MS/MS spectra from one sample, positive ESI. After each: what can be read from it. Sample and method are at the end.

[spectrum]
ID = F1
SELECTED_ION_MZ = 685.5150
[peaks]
85.1016;0.09 C6H13+,
89.0613;0.54 C4H9O2+,
127.1489;0.07 C9H19+,
133.0865;1.00 C6H13O3+,
134.0904;0.07,
177.1126;0.46 C8H17O4+,
183.2122;0.14 C13H27+,
221.1386;0.13 C10H21O5+,
315.2912;0.07 C19H39O3+,
385.1799;0.08
Result: Ion C35H73O12+, likely [M+H]+ of C35H72O12; structure open. Class: Organooxygen compounds. Observed at 7.4 min.
Chance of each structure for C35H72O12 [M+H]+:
  CCCCCCCCCCCCCOCCOCCOCCOCCOCCOCCOCCOCCOCCOCCOCCO (0.42)
  CC(C)CCCCCCCCCCOCCOCCOCCOCCOCCOCCOCCOCCOCCOCCOCCO (0.05)
  something else (0.53)

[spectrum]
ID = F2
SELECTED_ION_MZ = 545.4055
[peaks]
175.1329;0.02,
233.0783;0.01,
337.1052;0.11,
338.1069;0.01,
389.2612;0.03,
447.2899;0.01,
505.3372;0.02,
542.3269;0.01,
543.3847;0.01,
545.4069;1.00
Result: Best ion formula, uncertain: C28H58NaO8+. This ion alone may not settle the call. Observed at 7.9 min.

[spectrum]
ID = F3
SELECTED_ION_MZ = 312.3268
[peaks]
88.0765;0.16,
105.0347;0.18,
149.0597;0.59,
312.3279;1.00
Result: Composition C20H42NO+; not identified further. This scan alone may not settle the call. Observed at 8.9 min.

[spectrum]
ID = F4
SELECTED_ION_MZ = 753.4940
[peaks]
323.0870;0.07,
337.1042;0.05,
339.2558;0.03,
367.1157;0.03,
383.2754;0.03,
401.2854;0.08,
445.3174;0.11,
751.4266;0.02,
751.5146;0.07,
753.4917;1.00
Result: Formula candidates: C38H74O12P+ (score 0.13, explains 82%); C45H69O9+ (score 0.10, explains 82%). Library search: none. Observed at 8.7 min.

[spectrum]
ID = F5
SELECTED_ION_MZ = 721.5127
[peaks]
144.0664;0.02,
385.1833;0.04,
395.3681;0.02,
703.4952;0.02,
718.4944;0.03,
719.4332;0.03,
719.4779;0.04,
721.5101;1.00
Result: Best ion formula, uncertain: C36H74NaO12+. This ion alone may not settle the call. Observed at 7.9 min.

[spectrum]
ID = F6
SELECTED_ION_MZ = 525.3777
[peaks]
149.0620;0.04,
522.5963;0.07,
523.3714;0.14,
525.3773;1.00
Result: Best ion formula, uncertain: C28H54NaO7+. This scan alone may not settle the call. Observed at 8.5 min.

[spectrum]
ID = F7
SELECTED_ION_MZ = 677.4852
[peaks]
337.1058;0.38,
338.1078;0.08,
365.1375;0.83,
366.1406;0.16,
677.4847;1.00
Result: Best ion formula, uncertain: C34H70NaO11+. This ion alone may not settle the call. Observed at 7.8 min.

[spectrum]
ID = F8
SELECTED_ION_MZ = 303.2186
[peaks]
71.0149;0.21,
89.0249;1.00 C3H5O3+,
90.0270;0.05,
99.0084;0.07 C4H3O3+,
116.9809;0.05,
145.0868;0.27 C7H13O3+,
207.0211;0.07,
295.0698;0.06
Result: [M+H]+ of C16H30O5; best candidate, uncertain: dibutyl 2-butoxybutanedioate, CCCCOC(=O)CC(OCCCC)C(=O)OCCCC. This scan alone may not settle the call. Observed at 7.4 min.
Chance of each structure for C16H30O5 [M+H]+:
  dibutyl 2-butoxybutanedioate, CCCCOC(=O)CC(OCCCC)C(=O)OCCCC (0.51)
  bis(2-methylpropyl) 2-(2-methylpropoxy)butanedioate, CC(C)COC(=O)CC(OCC(C)C)C(=O)OCC(C)C (0.08)
  something else (0.41)

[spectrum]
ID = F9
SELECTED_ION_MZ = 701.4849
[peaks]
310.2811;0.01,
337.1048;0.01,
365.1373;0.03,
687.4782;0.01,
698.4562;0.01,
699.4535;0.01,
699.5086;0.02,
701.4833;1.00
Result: Best ion formula, uncertain: C36H70NaO11+. This scan alone may not settle the call. Observed at 8.4 min.

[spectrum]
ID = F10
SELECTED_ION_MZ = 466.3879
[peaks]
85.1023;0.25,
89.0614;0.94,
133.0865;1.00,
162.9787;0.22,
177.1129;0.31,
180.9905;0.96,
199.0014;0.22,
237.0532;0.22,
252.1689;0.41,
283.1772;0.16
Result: By mass alone: 89.0614 C4H9O2+, 85.1023 C6H13+. Often a marker: 89.0614 (polyethylene glycol unit); isomers are possible. Formula: undetermined. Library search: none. Observed at 7.5 min.

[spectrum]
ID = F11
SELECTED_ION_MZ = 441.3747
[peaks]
135.1161;0.05 C10H15+,
137.1319;0.06 C10H17+,
149.0950;0.05 C10H13O+,
177.1638;0.04 C13H21+,
233.1908;0.06 C16H25O+,
235.1685;0.05 C15H23O2+,
287.2381;0.11 C20H31O+,
423.3638;0.05 C30H47O+ (H2O lost),
438.5055;0.06,
441.3729;1.00 precursor
Result: Likely 11-oxo-alpha-amyrin, CC1CCC2(C)CCC3(C)C(=CC(=O)C4C5(C)CCC(O)C(C)(C)C5CCC43C)C2C1C or a close isomer (C30H48O2, [M+H]+). Class: Prenol lipids. Observed at 8.9 min.
Chance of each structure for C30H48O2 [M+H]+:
  11-oxo-alpha-amyrin, CC1CCC2(C)CCC3(C)C(=CC(=O)C4C5(C)CCC(O)C(C)(C)C5CCC43C)C2C1C (0.36)
  11-oxo-beta-amyrin, CC1(C)CCC2(C)CCC3(C)C(=CC(=O)C4C5(C)CCC(O)C(C)(C)C5CCC43C)C2C1 (0.16)
  something else (0.48)

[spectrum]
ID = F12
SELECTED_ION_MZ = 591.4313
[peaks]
411.3647;1.00 C29H47O+,
412.3681;0.34,
413.3705;0.06,
429.3743;0.04 C29H49O2+,
589.4321;0.66
Result: Ion C35H59O7+, likely [M+H]+ of C35H58O7; structure open. This scan alone may not settle the call. Observed at 8.0 min.
Chance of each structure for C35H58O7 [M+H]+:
  CCC(CCC(C)C1CCC2C3C(=O)C=C4CC(OC5OC(CO)C(O)C(O)C5O)CCC4(C)C3CCC12C)C(C)C (0.38)
  something else (0.62)

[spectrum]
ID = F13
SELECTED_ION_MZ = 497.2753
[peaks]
269.1367;0.06,
365.1954;0.16,
383.1241;0.07,
385.1505;0.32 C20H27NaO4P+,
439.1965;0.07 C24H33NaO4P+ (C4H10 lost),
441.2137;0.57 C24H35NaO4P+ (C4H8 lost),
442.2119;0.17,
495.2565;0.24,
495.3364;0.07,
497.2760;1.00 precursor
Result: Ion C28H43NaO4P+, likely [M+Na]+ of C28H43O4P; structure open. Class: Organic phosphoric acids and derivatives. This ion alone may not settle the call. Observed at 8.1 min.

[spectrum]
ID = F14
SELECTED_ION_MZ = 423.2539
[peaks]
134.9849;0.12 C3H4O4P+,
152.9954;0.47 C3H6O5P+,
162.9799;0.33 C4H4O5P+,
180.9905;1.00 C4H6O6P+,
181.9939;0.04,
199.0014;0.17,
237.0538;0.04 C8H14O6P+
Result: [M+H]+ of C20H39O7P; best candidate, uncertain: dibutyl 2-dibutoxyphosphorylbutanedioate, CCCCOC(=O)CC(C(=O)OCCCC)P(=O)(OCCCC)OCCCC. This scan alone may not settle the call. Observed at 7.4 min.
Chance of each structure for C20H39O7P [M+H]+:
  dibutyl 2-dibutoxyphosphorylbutanedioate, CCCCOC(=O)CC(C(=O)OCCCC)P(=O)(OCCCC)OCCCC (0.55)
  something else (0.45)

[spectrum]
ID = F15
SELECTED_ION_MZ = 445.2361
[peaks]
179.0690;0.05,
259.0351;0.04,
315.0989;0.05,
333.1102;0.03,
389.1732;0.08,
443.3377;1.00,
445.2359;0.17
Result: Best ion formula, uncertain: C20H39NaO7P+. This scan alone may not settle the call. Much of the strong signal is not assigned to this ion. Observed at 7.4 min.

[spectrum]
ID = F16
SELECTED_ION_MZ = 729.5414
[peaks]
85.1022;0.10 C6H13+,
89.0610;0.33 C4H9O2+,
113.1340;0.08 C8H17+,
117.0926;0.08 C6H13O2+,
127.1498;0.08 C9H19+,
133.0865;1.00 C6H13O3+,
177.1140;0.49 C8H17O4+,
183.2106;0.22 C13H27+,
221.1393;0.11 C10H21O5+,
726.4796;0.08
Result: Best ion formula, uncertain: C37H77O13+. This ion alone may not settle the call. Observed at 7.4 min.

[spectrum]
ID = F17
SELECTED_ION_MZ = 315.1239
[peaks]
105.0346;0.37 C7H5O+,
149.0608;1.00 C9H9O2+,
150.0636;0.13
Result: Likely Diethylene glycol dibenzoate, O=C(OCCOCCOC(=O)c1ccccc1)c1ccccc1 or a close isomer (C18H18O5, [M+H]+). Observed at 8.0 min.
Chance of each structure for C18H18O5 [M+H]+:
  Diethylene glycol dibenzoate, O=C(OCCOCCOC(=O)c1ccccc1)c1ccccc1 (0.42)
  something else (0.58)

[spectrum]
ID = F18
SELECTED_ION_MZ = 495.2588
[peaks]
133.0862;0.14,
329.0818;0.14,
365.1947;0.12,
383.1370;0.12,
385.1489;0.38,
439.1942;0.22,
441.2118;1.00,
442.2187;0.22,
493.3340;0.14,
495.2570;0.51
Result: Losses from the precursor: C4H8 to 439.1942. Formula candidates: C26H39O9+ (score 0.27, explains 79%). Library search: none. Observed at 8.1 min.

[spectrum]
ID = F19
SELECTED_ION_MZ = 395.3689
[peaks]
107.0857;0.25 C8H11+,
131.0865;0.23 C10H11+,
133.1013;0.43 C10H13+,
145.1010;0.93 C11H13+,
147.1173;0.45 C11H15+,
159.1166;1.00 C12H15+,
161.1328;0.23 C12H17+,
195.1232;0.26,
213.1631;0.31 C16H21+,
395.3687;0.87 precursor
Result: Ion C29H47+, likely [M+H-2H2O]+ of C29H50O2; structure open. Observed at 7.8 min.

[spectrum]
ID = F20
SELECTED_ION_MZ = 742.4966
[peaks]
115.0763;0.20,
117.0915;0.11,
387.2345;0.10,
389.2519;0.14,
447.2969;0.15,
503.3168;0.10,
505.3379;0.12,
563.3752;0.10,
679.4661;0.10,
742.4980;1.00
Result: Formula candidates: C40H73NO9P+ (score 0.08, explains 95%). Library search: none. Observed at 9.5 min.

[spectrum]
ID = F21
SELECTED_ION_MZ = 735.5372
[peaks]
87.0454;0.35 C4H7O2+,
99.0816;0.42 C6H11O+,
108.0860;0.97,
115.0754;0.32 C6H11O2+,
117.0905;0.96 C6H13O2+,
137.1066;0.32 C8H13N2+,
157.1215;0.45 C9H17O2+,
175.1317;1.00 C9H19O3+,
233.1754;0.46,
291.2146;0.17
Result: Best ion formula, uncertain: C42H76N2O6P+. This scan alone may not settle the call. Observed at 9.4 min.

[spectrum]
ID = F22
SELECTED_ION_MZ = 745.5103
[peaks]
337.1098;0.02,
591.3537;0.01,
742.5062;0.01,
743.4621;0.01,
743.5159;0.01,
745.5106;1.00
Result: Best ion formula, uncertain: C38H74NaO12+. This ion alone may not settle the call. Observed at 8.4 min.

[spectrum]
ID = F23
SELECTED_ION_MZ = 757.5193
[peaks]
117.0921;0.01 C6H13O2+,
175.1342;0.01,
186.1247;0.01 C11H17NNa+,
389.2531;0.02,
447.2952;0.01,
505.3380;0.02,
563.3770;0.01,
621.4113;0.01,
679.4641;0.01,
757.5189;1.00 precursor
Result: Best ion formula, uncertain: C42H75N2NaO6P+. This ion alone may not settle the call. Observed at 9.4 min.

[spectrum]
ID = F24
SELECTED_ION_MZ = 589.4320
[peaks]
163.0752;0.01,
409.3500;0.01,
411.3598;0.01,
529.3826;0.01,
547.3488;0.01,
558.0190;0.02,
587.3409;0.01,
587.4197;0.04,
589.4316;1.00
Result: Best ion formula, uncertain: C30H62NaO9+. This ion alone may not settle the call. Observed at 7.7 min.

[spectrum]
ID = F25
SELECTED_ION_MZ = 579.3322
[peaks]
162.9798;0.08 C4H4O5P+,
180.9903;0.47 C4H6O6P+,
198.9999;0.09 C4H8O7P+,
219.0054;0.08 C7H8O6P+,
235.0007;0.32,
237.0523;0.09,
244.9851;0.18 C8H6O7P+,
262.9958;1.00,
263.9981;0.09,
319.0589;0.13
Result: Ion C28H52O10P+, likely [M+H]+ of C28H51O10P; structure open. This scan alone may not settle the call. Observed at 8.2 min.
Chance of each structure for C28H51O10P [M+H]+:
  CCCCOC(=O)CC(C(=O)OCCCC)P(=O)(OCCCC)C(CC(=O)OCCCC)C(=O)OCCCC (in silico) (0.13)
  something else (0.87)

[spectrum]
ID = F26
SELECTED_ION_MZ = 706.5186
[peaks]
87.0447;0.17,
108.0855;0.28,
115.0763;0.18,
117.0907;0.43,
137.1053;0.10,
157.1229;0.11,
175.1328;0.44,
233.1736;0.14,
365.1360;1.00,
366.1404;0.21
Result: Best ion formula, uncertain: C41H73NO6P+. This ion alone may not settle the call. Observed at 9.2 min.

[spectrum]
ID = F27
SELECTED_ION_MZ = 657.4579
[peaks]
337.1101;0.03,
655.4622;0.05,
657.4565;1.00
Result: Composition C34H66NaO10+; not identified further. This scan alone may not settle the call. Observed at 8.5 min.

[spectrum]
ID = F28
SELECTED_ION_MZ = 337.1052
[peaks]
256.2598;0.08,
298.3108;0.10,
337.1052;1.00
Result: Best ion formula, uncertain: C18H18NaO5+. This scan alone may not settle the call. Observed at 9.1 min.

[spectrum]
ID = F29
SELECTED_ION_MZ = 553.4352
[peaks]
85.1025;0.18 C6H13+,
89.0611;0.65 C4H9O2+,
133.0869;1.00 C6H13O3+,
134.0898;0.09,
177.1127;0.36 C8H17O4+,
183.2109;0.13 C13H27+,
327.2039;0.09 C14H31O8+,
340.2216;0.34,
340.7234;0.18,
371.2313;0.07 C16H35O9+
Result: Ion C29H61O9+, likely [M+H]+ of C29H60O9; structure open. This scan alone may not settle the call. Observed at 7.5 min.
Chance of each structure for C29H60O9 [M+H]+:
  CCCCCCCCCCCCCOCCOCCOCCOCCOCCOCCOCCOCCO (0.19)
  something else (0.81)

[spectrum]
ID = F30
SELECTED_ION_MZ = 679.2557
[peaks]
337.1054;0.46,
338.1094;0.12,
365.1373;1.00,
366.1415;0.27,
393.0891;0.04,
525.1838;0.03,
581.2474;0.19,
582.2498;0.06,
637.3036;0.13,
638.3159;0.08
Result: Formula candidates: C33H43O15+ (score 0.13, explains 80%). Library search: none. Observed at 8.2 min.

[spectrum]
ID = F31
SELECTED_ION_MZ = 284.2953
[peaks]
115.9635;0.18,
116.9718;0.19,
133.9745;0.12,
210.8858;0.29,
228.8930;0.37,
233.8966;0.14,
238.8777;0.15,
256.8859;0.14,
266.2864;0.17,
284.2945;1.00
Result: Best ion formula, uncertain: C18H38NO+. This scan alone may not settle the call. Much of the strong signal is not assigned to this ion. Observed at 9.2 min.

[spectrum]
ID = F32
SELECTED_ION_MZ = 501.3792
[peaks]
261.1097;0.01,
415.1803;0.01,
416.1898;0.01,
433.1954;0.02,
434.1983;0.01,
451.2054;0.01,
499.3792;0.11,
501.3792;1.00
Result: Best ion formula, uncertain: C26H54NaO7+. This ion alone may not settle the call. Observed at 8.0 min.

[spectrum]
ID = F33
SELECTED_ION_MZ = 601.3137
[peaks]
179.0679;0.10 C8H12NaO3+,
259.0357;0.12,
315.0981;0.34,
316.1018;0.05,
471.1768;0.09 C20H33NaO9P+,
499.2450;0.09,
501.2586;0.05,
527.2408;0.15 C24H41NaO9P+ (C4H10O lost),
545.2515;0.16 C24H43NaO10P+ (C4H8 lost),
601.3140;1.00 precursor
Result: Ion C28H51NaO10P+, likely [M+Na]+ of C28H51O10P; structure open. This scan alone may not settle the call. Observed at 8.2 min.

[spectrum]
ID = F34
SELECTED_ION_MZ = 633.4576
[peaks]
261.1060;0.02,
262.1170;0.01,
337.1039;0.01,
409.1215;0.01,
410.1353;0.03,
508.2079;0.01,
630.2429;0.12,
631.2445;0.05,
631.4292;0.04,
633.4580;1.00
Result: Best ion formula, uncertain: C32H66NaO10+. This ion alone may not settle the call. Observed at 7.7 min.

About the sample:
Species: Homo sapiens
Instrument: maXis
Preparation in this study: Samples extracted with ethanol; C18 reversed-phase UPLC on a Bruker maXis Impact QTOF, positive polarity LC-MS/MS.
Method: C18 RP-UPLC maXis Impact positive mode
Material: skin swab
Clinical group: healthy late preterm infant
MassIVE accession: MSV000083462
